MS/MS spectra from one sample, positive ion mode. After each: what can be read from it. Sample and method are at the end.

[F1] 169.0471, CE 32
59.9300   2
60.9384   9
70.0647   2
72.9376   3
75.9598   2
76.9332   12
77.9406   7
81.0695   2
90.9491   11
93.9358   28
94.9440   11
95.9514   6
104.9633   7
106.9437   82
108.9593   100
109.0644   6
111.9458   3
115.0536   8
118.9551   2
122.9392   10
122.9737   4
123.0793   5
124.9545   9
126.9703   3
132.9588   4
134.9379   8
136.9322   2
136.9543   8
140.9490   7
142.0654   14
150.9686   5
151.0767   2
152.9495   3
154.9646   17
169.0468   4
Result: Reads as inorganic or metal-containing ion. The spectrum may be mixed. RT 270 s.

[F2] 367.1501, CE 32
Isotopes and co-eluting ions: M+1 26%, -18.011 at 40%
81.9225   5
85.0286   7 C4H5O2+
118.0644   7 C8H8N+
130.0651   21 C9H8N+
131.0333   6 C5H7O4+
132.0801   12 C9H10N+
144.0812   26 C10H10N+
146.0594   41 C9H8NO+
156.0823   27
168.0817   11 C12H10N+ (C5H13NO7 lost)
183.0929   8
188.0710   71 C11H10NO2+ (C6H13NO5 lost)
202.0840   9
218.0646   14
229.0969   100 C13H13N2O2+ (C4H10O5 lost)
254.0749   6
258.1119   12 C15H16NO3+ (C2H7NO4 lost)
271.1109   9
276.1230   27 C15H18NO4+ (C2H5NO3 lost)
330.2840   6
331.1292   17 C17H19N2O5+ (2 H2O lost)
332.1133   49 C17H18NO6+ (H2O + NH3 lost)
349.1411   67
Result: [M+H]+ of C17H22N2O7; probably 1-beta-D-Glucopyranosyl-L-tryptophan, NC(Cc1cn(C2OC(CO)C(O)C(O)C2O)c2ccccc12)C(=O)O or a near isomer. RT 272 s.
Structure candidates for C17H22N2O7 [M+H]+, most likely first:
Tryptophan 2-C-mannoside, NC(Cc1c(C2OC(CO)C(O)C(O)C2O)[nH]c2ccccc12)C(=O)O (0.30)
1-beta-D-Glucopyranosyl-L-tryptophan, NC(Cc1cn(C2OC(CO)C(O)C(O)C2O)c2ccccc12)C(=O)O (0.22)
O=C(O)C1Cc2c([nH]c3ccccc23)C(C(O)C(O)C(O)C(O)CO)N1 (0.03)
none of these (0.45)

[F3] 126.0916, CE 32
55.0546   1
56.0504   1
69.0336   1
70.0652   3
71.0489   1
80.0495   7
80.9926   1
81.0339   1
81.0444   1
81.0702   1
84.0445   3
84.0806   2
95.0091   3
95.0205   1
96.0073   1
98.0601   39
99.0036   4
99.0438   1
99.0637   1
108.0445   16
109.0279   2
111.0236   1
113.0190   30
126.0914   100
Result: Ion formula probably C7H12NO+. May be an in-source fragment. The spectrum may be mixed. RT 275 s.

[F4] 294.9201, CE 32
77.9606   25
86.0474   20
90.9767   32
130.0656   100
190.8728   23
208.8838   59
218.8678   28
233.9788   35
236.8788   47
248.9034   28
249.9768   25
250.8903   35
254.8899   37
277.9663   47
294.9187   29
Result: Reads as inorganic or metal-containing ion. RT 270 s.

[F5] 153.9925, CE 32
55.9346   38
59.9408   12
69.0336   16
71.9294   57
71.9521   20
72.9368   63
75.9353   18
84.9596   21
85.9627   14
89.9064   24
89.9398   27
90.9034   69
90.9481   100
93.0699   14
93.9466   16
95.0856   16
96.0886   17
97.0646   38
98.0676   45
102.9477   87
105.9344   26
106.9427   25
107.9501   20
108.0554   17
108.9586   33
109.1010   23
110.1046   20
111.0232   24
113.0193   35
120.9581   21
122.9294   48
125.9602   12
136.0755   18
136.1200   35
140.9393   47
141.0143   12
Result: Reads as inorganic or metal-containing ion. The spectrum may be mixed. RT 277 s.

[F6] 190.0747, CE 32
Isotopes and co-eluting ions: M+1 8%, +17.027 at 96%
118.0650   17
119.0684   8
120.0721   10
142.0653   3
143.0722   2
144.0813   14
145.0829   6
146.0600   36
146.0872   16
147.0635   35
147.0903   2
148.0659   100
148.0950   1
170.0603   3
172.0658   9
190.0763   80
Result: Low-mass fragments fit 144.0813 C10H10N+, 118.0650 C8H8N+. RT 269 s.

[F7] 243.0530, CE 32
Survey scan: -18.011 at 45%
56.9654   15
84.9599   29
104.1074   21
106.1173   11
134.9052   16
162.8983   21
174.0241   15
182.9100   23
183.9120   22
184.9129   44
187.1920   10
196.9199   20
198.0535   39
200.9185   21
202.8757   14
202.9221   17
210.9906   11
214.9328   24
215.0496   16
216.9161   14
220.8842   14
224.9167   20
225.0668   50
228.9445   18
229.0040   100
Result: Composition C11H12KN2O2+; not identified further. This ion alone may not settle the call. RT 269 s.

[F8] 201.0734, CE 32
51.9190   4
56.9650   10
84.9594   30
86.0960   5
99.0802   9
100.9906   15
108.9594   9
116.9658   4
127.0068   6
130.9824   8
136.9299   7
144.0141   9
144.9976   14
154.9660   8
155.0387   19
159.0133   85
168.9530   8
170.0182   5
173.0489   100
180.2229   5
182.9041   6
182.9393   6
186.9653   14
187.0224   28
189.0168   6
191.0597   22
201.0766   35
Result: Probably not a sample metabolite as such: calcium adduct ion, CaC7H17N2S+. The spectrum may be mixed. RT 274 s.

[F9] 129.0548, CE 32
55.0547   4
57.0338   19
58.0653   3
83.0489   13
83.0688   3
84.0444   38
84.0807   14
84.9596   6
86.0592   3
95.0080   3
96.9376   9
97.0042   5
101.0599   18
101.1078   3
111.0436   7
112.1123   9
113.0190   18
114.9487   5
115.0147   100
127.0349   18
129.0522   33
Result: Low-mass fragments fit 101.0599 C5H9O2+, 84.0444 C4H6NO+, 83.0489 C5H7O+, 57.0338 C3H5O+. The spectrum may be mixed. RT 276 s.

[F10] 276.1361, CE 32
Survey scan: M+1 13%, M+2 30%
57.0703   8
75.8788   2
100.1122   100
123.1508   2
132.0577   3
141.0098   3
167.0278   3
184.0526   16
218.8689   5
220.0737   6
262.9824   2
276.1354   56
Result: Ranked ion formulas (unconfirmed): C12H23NO4P+ (score 0.56, explains 60%); C13H23ClNO3+ (score 0.39, explains 60%). Assuming C12H23NO4P+: fragment formulas: 220.0737 C8H15NO4P+, 100.1122 C6H14N+, 57.0703 C4H9+. RT 272 s.

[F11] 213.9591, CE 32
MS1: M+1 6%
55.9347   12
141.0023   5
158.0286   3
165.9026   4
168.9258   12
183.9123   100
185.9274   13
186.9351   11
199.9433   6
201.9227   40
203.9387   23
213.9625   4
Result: Reads as inorganic or metal-containing ion. RT 278 s.

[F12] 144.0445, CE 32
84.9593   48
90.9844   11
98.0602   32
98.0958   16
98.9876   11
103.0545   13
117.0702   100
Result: No confident match or formula. The spectrum may be mixed. RT 269 s.

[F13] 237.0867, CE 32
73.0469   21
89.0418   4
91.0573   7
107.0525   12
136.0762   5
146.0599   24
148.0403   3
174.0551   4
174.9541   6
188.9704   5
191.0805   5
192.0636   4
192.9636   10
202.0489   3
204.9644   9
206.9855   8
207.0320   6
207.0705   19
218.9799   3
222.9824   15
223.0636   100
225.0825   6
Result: Reads as siloxane background ion. The spectrum may be mixed. RT 269 s.

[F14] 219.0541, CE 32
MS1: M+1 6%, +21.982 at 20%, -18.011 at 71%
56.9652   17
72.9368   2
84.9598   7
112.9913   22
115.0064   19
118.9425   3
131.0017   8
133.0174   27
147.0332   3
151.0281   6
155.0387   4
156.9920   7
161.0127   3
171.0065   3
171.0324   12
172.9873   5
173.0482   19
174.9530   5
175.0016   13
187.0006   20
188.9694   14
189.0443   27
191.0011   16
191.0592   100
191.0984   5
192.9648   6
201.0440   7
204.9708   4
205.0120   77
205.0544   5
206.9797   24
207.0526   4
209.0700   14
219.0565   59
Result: Probably not a sample metabolite as such: calcium adduct ion, CaC7H15O5+. A better scan would help confirm this. RT 276 s.

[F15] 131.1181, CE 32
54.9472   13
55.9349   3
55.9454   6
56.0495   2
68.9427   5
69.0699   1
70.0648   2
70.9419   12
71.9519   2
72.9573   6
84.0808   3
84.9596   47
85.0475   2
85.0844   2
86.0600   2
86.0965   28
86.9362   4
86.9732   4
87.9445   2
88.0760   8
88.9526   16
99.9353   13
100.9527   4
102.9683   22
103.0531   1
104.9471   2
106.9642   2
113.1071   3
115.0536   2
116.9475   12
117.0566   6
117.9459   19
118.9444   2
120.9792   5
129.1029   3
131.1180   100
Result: Reads as inorganic or metal-containing ion. The spectrum may be mixed. RT 271 s.

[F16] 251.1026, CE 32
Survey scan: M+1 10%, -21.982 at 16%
89.0479   3
108.0451   3
119.0610   11 C7H7N2+ (C5H8O4 lost)
120.0692   5
130.0649   8 C9H8N+ (C3H7NO4 lost)
131.0729   2
135.0553   3
146.0603   100 C9H8NO+ (C3H7NO3 lost)
147.0562   4 C8H7N2O+ (C4H8O3 lost)
157.0762   9 C10H9N2+ (C2H6O4 lost)
162.0540   3
173.0691   4
174.9545   4
175.0862   3
188.9704   19
192.9639   3
201.0655   4
202.9853   5
203.0818   17 C11H11N2O2+ (CH4O2 lost)
204.0911   5
206.9793   30
218.9826   16
220.0847   6
220.9951   7
234.0744   5
236.9467   4
236.9921   25
Result: Ion formula probably C12H15N2O4+. RT 270 s.

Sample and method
Organism: Homo sapiens
MS platform: Thermo Q Exactive HF-X Orbitrap
Run type: standard
Material: NIST SRM 1950 blood plasma
Sample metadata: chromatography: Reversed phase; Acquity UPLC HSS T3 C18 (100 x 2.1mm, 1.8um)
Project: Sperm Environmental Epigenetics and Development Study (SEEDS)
